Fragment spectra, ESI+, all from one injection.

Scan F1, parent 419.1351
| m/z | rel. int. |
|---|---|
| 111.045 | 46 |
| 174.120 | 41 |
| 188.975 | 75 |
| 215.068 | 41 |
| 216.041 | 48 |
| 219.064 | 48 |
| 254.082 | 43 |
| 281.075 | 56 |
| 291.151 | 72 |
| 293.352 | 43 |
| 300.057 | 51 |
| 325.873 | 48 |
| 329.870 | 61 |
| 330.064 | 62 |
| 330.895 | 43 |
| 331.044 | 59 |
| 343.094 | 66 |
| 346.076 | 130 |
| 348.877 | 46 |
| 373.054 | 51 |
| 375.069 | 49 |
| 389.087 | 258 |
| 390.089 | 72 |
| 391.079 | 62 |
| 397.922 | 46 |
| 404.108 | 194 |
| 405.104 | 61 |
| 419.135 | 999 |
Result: Best ion formula, uncertain: C21H23O9+. This scan alone may not settle the call. It comes off at 378 s.

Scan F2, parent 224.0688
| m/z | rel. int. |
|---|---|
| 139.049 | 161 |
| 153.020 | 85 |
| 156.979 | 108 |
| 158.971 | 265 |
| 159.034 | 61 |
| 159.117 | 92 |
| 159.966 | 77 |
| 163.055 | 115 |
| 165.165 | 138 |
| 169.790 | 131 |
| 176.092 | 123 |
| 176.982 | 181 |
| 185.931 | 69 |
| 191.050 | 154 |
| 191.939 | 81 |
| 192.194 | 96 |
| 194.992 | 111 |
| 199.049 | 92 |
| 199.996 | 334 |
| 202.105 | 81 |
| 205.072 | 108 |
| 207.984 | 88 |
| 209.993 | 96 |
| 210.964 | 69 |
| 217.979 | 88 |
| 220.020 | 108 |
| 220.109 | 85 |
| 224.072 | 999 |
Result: No annotation. It comes off at 247 s.

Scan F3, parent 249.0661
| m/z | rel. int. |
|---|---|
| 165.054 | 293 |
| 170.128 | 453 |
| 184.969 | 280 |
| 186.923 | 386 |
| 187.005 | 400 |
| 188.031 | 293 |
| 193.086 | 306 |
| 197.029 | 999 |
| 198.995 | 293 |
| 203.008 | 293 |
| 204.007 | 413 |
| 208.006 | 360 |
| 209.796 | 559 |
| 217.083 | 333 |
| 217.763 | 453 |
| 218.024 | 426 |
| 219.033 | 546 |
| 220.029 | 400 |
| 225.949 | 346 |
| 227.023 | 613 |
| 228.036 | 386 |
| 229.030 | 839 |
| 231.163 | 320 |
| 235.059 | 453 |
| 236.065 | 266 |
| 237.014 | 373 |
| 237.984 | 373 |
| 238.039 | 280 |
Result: Precursor loses CH5N to 218.024, C2H7N to 204.007. It comes off at 336 s.

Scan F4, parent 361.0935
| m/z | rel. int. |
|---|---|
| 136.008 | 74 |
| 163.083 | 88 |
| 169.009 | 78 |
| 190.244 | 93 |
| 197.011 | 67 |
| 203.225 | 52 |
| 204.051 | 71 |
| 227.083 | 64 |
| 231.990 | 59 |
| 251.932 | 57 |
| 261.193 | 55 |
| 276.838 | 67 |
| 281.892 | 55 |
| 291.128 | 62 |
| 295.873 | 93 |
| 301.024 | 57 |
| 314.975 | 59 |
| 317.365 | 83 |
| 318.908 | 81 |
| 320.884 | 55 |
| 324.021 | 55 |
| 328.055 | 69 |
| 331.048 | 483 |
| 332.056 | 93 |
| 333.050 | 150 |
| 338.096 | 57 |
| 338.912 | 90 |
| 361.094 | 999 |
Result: Composition C18H17O8+; not identified further. This scan alone may not settle the call. It comes off at 271 s.

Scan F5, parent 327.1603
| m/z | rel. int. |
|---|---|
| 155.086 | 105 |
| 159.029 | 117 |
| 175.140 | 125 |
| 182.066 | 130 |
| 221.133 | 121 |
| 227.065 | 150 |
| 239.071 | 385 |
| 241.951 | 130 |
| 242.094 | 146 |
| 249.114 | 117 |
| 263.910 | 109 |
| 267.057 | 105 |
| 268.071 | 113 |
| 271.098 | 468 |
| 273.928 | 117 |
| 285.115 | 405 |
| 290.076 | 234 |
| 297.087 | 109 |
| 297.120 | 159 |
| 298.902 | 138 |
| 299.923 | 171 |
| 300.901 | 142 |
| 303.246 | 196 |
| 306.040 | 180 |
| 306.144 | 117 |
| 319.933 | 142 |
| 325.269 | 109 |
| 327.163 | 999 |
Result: Precursor loses C4H8 to 271.098, C6H6 to 249.114. Low-mass fragments fit 155.086 C12H11+. It comes off at 308 s.

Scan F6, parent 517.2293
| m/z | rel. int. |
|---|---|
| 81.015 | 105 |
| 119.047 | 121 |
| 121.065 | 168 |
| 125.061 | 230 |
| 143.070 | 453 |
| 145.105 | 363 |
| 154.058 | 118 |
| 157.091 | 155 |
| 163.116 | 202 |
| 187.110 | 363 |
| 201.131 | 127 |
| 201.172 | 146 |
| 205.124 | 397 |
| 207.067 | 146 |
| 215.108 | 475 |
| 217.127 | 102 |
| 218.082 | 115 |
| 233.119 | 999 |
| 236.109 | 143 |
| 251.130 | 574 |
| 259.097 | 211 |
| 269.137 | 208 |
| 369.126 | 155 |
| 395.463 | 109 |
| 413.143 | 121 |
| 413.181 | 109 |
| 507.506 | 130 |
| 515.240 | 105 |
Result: Low-mass fragments fit 125.061 C7H9O2+. It comes off at 230 s.

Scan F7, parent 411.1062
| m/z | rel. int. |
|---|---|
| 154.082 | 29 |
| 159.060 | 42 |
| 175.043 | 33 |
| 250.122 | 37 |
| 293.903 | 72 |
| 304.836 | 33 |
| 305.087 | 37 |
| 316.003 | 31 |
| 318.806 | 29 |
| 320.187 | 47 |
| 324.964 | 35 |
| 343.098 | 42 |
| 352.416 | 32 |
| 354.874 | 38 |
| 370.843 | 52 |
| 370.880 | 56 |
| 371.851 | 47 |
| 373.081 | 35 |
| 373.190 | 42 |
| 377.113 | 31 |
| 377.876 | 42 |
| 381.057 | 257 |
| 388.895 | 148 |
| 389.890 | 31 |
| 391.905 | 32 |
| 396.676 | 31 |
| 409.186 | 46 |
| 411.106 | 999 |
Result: Best ion formula, uncertain: C20H20NaO8+. This scan alone may not settle the call. It comes off at 274 s.

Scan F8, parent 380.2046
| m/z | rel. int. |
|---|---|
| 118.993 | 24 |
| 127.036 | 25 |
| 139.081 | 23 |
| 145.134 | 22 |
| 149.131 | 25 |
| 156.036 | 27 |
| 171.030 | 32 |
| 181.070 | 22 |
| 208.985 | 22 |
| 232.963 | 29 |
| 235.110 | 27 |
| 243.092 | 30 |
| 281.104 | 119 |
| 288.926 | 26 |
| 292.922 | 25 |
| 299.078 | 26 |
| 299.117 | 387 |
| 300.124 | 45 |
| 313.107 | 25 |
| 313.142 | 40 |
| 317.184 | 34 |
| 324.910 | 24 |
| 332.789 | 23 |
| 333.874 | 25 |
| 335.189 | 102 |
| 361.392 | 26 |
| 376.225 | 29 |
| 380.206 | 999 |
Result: Candidate ion formulas, none certain: C20H30NO6+ (score 0.09, explains 46%). It comes off at 566 s.

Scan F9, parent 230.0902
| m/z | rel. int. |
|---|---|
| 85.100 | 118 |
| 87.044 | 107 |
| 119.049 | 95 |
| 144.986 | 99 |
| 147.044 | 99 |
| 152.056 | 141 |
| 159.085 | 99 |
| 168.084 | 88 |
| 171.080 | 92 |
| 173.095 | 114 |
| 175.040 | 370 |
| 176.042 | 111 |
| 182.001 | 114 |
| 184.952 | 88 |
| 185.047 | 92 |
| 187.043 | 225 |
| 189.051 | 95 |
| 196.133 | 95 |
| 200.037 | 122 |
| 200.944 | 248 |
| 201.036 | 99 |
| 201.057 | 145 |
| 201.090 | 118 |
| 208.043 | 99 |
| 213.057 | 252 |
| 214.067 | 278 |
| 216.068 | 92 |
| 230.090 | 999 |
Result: Best ion formula, uncertain: C14H13O3+. What was isolated is the M+1 isotope of that ion. It comes off at 541 s.

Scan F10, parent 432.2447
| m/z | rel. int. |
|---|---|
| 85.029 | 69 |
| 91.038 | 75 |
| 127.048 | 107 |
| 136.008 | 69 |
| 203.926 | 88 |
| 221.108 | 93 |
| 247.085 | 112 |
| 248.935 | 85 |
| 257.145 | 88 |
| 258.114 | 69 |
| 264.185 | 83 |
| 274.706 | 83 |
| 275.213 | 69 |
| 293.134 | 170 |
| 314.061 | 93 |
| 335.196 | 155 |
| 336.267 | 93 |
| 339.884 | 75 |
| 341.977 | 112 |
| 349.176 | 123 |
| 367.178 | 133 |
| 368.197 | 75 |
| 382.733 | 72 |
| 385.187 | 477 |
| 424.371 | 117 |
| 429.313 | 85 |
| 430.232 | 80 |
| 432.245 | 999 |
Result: Low-mass fragments fit 91.038 C3H7O3+, 85.029 C4H5O2+. It comes off at 501 s.

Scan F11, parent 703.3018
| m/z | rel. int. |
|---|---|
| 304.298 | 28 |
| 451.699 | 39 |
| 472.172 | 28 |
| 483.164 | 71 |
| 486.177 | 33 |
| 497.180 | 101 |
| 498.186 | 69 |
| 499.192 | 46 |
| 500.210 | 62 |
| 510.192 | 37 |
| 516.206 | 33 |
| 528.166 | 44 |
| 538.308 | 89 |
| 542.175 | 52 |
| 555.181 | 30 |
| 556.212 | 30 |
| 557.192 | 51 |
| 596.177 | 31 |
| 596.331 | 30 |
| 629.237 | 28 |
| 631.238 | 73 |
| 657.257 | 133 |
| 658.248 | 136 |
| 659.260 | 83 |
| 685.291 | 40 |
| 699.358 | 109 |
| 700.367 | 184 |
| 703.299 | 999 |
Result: Precursor loses H2O to 685.291, C2H6O to 657.257. It comes off at 376 s.

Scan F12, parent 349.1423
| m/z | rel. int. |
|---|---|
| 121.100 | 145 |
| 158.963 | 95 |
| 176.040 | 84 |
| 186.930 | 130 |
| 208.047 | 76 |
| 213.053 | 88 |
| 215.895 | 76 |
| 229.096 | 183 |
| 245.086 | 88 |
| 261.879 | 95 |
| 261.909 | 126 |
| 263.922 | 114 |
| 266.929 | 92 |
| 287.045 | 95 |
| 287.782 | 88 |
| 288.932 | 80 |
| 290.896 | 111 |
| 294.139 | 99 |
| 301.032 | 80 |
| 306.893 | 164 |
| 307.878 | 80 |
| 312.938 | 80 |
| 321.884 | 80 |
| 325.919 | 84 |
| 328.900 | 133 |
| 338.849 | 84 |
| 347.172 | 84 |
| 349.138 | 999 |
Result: Best ion formula, uncertain: C20H22NaO4+. Another ion of the same compound would help confirm this. It comes off at 482 s.

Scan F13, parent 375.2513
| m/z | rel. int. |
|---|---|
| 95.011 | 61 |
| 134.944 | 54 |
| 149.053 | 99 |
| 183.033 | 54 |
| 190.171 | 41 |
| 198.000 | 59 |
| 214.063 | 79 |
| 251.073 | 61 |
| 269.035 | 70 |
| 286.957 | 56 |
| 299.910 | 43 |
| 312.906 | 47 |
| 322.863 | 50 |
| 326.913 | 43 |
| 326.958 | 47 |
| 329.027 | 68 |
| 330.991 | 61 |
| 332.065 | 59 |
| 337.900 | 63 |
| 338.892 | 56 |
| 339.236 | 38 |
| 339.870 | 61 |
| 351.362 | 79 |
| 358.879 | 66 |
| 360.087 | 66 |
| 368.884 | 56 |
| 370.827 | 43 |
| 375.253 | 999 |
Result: Composition C21H36NaO4+; not identified further. Another ion of the same compound would help confirm this. It comes off at 488 s.

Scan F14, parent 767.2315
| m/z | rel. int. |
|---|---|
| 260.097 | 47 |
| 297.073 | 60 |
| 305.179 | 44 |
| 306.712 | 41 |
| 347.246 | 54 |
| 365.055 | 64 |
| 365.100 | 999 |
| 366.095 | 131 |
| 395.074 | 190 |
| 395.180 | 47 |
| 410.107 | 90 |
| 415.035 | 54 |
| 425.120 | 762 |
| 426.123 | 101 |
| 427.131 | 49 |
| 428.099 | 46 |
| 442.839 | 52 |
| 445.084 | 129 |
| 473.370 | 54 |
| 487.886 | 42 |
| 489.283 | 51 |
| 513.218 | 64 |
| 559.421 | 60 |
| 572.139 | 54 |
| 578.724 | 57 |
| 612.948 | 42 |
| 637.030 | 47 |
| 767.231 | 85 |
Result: Composition C40H40NaO14+; not identified further. This scan alone may not settle the call. Confidence 0.94. It comes off at 317 s.
Possible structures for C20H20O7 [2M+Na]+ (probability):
  Tangeritin, COc1ccc(-c2cc(=O)c3c(OC)c(OC)c(OC)c(OC)c3o2)cc1 (0.14)
  something else (0.86)
Assigned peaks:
  767.231 C40H40NaO14+ precursor
  489.283 C35H37O2+
  297.073 C15H14NaO5+

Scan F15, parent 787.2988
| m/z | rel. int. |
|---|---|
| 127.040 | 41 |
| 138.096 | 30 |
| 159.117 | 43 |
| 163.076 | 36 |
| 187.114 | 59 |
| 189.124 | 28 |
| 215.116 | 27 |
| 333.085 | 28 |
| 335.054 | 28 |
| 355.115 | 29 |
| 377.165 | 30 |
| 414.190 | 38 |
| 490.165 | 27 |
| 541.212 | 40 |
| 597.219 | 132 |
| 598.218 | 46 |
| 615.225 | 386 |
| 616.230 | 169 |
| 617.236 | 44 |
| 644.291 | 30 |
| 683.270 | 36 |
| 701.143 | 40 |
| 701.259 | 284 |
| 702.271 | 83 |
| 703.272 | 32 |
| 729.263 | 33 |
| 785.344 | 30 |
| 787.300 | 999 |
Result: Best ion formula, uncertain: C34H52NaO19+. Another ion of the same compound would help confirm this. Confidence 0.77. It comes off at 218 s.
Assigned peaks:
  787.300 C34H52NaO19+ precursor
  377.165 C13H29O12+
  189.124 C11H18NaO+
  163.076 C10H11O2+
  159.117 C12H15+
  127.040 C6H7O3+

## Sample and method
Organism or sample type: Citrus sinensis
Instrument: maXis 4G
Preparation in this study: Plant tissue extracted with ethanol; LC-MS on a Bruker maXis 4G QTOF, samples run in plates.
Genotype: rootstock: Swingle
Material: Leaf
Hlb disease rating: 3
Strain: Hamlin
Project: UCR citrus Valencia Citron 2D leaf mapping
